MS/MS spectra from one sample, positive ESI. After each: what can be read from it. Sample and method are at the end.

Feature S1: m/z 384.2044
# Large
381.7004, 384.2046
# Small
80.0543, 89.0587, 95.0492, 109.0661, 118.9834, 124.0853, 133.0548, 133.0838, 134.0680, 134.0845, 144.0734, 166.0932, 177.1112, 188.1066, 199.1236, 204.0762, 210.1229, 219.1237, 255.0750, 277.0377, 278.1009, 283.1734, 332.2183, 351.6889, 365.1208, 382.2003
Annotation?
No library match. No confident formula. Fragments with one fitting formula: 95.0492 C6H7O+, 89.0587 C4H9O2+. Retention 2.4 min.

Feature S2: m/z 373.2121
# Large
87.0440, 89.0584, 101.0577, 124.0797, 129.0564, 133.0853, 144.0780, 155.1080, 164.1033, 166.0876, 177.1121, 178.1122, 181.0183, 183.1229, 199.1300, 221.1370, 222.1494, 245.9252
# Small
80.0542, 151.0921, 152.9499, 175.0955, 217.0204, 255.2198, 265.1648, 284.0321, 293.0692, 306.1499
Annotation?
Likely magnesium adduct ion: MgC11H33N4O8+. Retention 2.4 min.

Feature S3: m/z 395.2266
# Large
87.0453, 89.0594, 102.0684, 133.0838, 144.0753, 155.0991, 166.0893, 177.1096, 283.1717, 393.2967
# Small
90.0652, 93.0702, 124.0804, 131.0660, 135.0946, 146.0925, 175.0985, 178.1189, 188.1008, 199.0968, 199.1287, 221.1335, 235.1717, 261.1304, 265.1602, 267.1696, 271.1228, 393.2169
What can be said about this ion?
Best ion formula, uncertain: C18H35O9+. This scan alone may not settle the call. Much of the strong signal is not assigned to this ion. Retention 2.4 min.

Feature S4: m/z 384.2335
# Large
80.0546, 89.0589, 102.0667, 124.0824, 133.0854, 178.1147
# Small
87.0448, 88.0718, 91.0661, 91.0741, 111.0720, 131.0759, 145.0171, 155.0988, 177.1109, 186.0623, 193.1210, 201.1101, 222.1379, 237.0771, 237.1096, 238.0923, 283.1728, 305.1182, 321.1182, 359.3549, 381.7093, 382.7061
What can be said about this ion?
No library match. No confident formula. Fragments with one fitting formula: 89.0589 C4H9O2+, 87.0448 C4H7O2+. Retention 2.4 min.

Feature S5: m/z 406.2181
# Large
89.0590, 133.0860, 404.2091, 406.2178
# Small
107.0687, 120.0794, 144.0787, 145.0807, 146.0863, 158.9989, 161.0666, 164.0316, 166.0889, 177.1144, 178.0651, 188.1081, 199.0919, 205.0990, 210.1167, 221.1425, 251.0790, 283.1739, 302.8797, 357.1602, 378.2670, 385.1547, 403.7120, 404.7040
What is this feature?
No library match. No confident formula. Fragments with one fitting formula: 133.0860 C6H13O3+, 89.0590 C4H9O2+. Retention 2.4 min.

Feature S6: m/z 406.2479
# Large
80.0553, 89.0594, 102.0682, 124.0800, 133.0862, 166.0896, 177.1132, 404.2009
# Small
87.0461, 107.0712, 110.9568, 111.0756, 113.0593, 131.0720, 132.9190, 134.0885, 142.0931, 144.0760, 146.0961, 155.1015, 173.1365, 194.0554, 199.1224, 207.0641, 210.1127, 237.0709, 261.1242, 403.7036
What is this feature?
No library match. No confident formula. Fragments with one fitting formula: 146.0961 C10H12N+, 144.0760 C5H10N3O2+, 133.0862 C6H13O3+, 89.0594 C4H9O2+. Retention 2.5 min.

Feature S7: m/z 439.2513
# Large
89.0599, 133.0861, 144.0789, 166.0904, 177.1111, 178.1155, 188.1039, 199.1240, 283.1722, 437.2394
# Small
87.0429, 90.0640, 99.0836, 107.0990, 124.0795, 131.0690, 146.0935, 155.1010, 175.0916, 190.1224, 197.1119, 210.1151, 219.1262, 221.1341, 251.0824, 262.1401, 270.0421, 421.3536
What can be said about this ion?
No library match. No confident formula. Fragments with one fitting formula: 133.0861 C6H13O3+, 89.0599 C4H9O2+, 87.0429 C4H7O2+. Retention 2.5 min.

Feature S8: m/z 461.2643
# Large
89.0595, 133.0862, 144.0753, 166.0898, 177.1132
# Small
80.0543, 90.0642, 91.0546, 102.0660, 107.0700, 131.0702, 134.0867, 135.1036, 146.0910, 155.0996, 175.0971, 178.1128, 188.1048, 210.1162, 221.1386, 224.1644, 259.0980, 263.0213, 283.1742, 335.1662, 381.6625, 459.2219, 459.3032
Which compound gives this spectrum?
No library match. No confident formula. Fragments with one fitting formula: 133.0862 C6H13O3+, 131.0702 C6H11O3+, 107.0700 C4H11O3+, 89.0595 C4H9O2+. Retention 2.5 min.

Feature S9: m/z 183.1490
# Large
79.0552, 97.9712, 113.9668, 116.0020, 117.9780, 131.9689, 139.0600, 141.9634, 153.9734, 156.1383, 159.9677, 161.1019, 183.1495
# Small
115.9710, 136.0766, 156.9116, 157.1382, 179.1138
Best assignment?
C10H19N2O+; most likely C10H18N2O as [M+H]+. No structure assigned. Retention 2.6 min.

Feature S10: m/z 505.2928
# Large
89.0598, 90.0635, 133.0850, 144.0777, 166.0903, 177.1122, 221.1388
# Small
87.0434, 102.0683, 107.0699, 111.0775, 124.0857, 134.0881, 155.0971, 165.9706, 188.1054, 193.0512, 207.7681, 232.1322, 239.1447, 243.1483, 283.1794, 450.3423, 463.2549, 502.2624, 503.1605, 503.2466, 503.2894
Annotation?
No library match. No confident formula. Fragments with one fitting formula: 107.0699 C4H11O3+, 89.0598 C4H9O2+. Retention 2.6 min.

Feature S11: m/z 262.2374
# Large
200.2001 [C12H26NO+ loss of C2H6O2], 262.2369 [precursor]
# Small
79.0560, 88.0747 [C4H10NO+], 102.0900, 103.0946, 112.1108, 113.0254, 138.9798, 157.1777, 160.0626, 174.1865, 201.2056, 241.8884, 243.1275, 244.2247
Identity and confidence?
C14H32NO3+; most likely C14H31NO3 as [M+H]+. No structure assigned. This scan alone may not settle the call. Retention 2.6 min.

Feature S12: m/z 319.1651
# Large
87.0440 [C4H7O2+], 116.0720, 134.0595 [C8H8NO+], 136.0767, 146.0803 [C6H12NO3+], 148.0752 [C9H10NO+], 149.0846, 159.0777, 166.0850 [C9H12NO2+], 178.0890, 194.0809 [C10H12NO3+], 206.0982, 211.0956 [C11H15O4+], 213.1313, 229.0985, 230.1665 [C16H22O+•], 231.1492 [C14H19N2O+ loss of C3H4O3], 232.1888, 255.2384, 265.1432 [C15H21O4+ loss of C2H2N2], 267.1869, 273.1618, 291.1674, 301.1536 [C17H21N2O3+ loss of H2O], 314.1908
# Small
125.0746, 153.0996, 188.0602
Best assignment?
C17H23N2O4+; most likely C17H22N2O4 as [M+H]+. No structure assigned. Retention 2.6 min.
Structure candidates for C17H22N2O4 [M+H]+, most likely first: CCc1c(Cc2[nH]c(C(=O)O)c(C)c2CC)[nH]c(C(=O)O)c1C, p=0.20 | other, p=0.80

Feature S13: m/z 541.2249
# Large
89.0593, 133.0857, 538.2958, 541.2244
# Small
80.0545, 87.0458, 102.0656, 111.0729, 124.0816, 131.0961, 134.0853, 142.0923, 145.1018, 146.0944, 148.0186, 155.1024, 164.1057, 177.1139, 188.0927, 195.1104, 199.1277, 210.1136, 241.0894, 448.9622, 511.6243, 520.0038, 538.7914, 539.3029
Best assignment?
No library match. No confident formula. Fragments with one fitting formula: 145.1018 C11H13+, 102.0656 C3H8N3O+, 89.0593 C4H9O2+. Retention 2.6 min.

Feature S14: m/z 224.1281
# Large
150.0908 [C9H12NO+ loss of C3H6O2], 195.0882 [C10H13NO3+•], 224.1278 [precursor]
# Small
93.0685, 96.0438 [C5H6NO+], 117.0682, 134.9991, 151.0934, 152.1074 [C9H14NO+ loss of C3H4O2], 173.8769, 187.1465, 194.0888
What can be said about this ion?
Best ion formula, uncertain: C12H18NO3+. Retention 2.7 min.

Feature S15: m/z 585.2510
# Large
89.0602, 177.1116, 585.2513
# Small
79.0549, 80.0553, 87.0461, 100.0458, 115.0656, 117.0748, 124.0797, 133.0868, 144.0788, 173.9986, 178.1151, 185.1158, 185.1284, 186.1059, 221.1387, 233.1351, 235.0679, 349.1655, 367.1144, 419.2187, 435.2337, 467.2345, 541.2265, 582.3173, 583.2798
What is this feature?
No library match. No confident formula. Fragments with one fitting formula: 89.0602 C4H9O2+, 79.0549 C6H7+. Retention 2.7 min.

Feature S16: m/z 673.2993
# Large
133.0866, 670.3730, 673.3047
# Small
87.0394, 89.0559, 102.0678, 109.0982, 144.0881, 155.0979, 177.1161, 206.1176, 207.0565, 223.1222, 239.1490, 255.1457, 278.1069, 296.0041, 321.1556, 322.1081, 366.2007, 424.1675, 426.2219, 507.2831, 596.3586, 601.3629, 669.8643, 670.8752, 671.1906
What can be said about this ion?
Best ion formula, uncertain: C30H50NaO15+. This scan alone may not settle the call. Retention 2.7 min.

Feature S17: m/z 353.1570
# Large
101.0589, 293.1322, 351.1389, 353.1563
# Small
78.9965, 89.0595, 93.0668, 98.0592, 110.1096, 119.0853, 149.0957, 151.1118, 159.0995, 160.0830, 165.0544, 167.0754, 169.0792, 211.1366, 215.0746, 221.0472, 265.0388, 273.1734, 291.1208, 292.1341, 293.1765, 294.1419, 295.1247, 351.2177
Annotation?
Best ion formula, uncertain: C16H26NaO7+. Retention 2.7 min.

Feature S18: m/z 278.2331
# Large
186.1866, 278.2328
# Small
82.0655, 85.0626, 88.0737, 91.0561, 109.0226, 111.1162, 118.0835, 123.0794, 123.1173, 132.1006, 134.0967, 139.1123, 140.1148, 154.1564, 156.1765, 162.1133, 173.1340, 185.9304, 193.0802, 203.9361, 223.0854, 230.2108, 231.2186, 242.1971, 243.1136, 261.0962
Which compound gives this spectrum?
Ion formula C14H32NO4+; adduct and structure open. This scan alone may not settle the call. Retention 2.7 min.

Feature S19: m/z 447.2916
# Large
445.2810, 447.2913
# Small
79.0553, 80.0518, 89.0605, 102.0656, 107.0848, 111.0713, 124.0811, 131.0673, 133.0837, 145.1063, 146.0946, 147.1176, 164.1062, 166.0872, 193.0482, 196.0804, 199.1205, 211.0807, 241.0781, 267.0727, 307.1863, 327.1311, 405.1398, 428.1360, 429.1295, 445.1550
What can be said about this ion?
Best ion formula, uncertain: C21H44NaO8+. Another ion of the same compound would help confirm this. Retention 2.8 min.

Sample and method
Organism or sample type: Homo sapiens
MS platform: maXis
Extract: 90% ethanol
Material: feces (swab extract)
Method: RP C18 LC-MS/MS positive, maXis qTOF
Data set: AMG 500 antibiotics 09222016
